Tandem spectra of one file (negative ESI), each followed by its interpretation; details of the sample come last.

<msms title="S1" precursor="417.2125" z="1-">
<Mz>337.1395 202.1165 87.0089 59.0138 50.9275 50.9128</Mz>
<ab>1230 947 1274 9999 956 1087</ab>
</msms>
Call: Tentative composition C20H33O9-. Observed at 10.1 min. CE 30.
Fragment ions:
- m/z 59.0138 C2H3O2-
- m/z 87.0089 C3H3O3-

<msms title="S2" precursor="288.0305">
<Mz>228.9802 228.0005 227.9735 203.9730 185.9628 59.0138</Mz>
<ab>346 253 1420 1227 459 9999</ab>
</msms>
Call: Formula candidates: C11H12Cl2N3O2-, score 0.75. The first would be C11H13Cl2N3O2 as [M-H]-. Under C11H12Cl2N3O2-: fragments: 227.9735 C8H4Cl2N3O-, 203.9730 C6H4Cl2N3O-, 185.9628 C6H2Cl2N3-, 59.0138 C2H3O2-. The spectrum may be mixed. Observed at 10.1 min. CE 30.

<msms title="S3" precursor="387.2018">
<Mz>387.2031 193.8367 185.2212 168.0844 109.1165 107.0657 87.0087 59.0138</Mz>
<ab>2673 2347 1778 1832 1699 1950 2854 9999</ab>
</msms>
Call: Tentative composition C19H31O8-. The spectrum may be mixed. Observed at 10.1 min. CE 30.
Fragment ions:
- m/z 59.0138 C2H3O2-
- m/z 87.0087 C3H3O3-
- m/z 387.2031 C19H31O8- (precursor)

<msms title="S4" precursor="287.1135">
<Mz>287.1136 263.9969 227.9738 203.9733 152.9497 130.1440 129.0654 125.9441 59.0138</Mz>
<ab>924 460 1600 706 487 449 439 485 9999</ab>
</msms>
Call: Tentative composition C13H19O7-. Another ion of the same compound would help confirm this. The spectrum may be mixed. Observed at 10.1 min. CE 30.
Fragment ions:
- m/z 59.0138 C2H3O2-
- m/z 287.1136 C13H19O7- (precursor)

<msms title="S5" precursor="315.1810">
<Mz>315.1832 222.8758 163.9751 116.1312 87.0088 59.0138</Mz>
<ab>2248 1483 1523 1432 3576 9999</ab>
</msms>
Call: Tentative composition C16H27O6-. The spectrum may be mixed. Observed at 10.1 min. CE 30.
Fragment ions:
- m/z 59.0138 C2H3O2-
- m/z 87.0088 C3H3O3-
- m/z 315.1832 C16H27O6- (precursor)

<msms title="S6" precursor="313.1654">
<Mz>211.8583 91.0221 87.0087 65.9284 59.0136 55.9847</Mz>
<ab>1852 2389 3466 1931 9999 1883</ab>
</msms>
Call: The ion is C16H25O6-. This scan alone may not settle the call. The spectrum may be mixed. Observed at 10.1 min. CE 30.
Fragment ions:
- m/z 59.0136 C2H3O2-
- m/z 87.0087 C3H3O3-

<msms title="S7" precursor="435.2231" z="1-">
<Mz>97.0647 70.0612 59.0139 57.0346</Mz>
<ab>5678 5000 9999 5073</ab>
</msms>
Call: Tentative composition C20H35O10-. This scan alone may not settle the call. Observed at 10.1 min. CE 30.
Fragment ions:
- m/z 57.0346 C3H5O-
- m/z 59.0139 C2H3O2-

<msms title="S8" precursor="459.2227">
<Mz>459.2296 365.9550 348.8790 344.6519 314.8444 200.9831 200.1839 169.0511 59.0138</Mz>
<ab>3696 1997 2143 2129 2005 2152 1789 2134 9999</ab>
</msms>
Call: The ion is C22H35O10-. This scan alone may not settle the call. The spectrum may be mixed. Observed at 10.1 min. CE 30.

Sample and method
Organism or sample type: Caenorhabditis elegans
Instrument: Thermo Orbitrap ID-X Tribrid
Preparation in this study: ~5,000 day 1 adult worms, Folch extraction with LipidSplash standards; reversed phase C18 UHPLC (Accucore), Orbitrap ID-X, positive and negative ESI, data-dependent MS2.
Material: whole worms (day 1 adults)
Time: day 1 adult
Method: negative mode lipidomics, C18
Genotype: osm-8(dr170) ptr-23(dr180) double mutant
Medium: NGM plates with OP50, 51 mM NaCl
Dataset: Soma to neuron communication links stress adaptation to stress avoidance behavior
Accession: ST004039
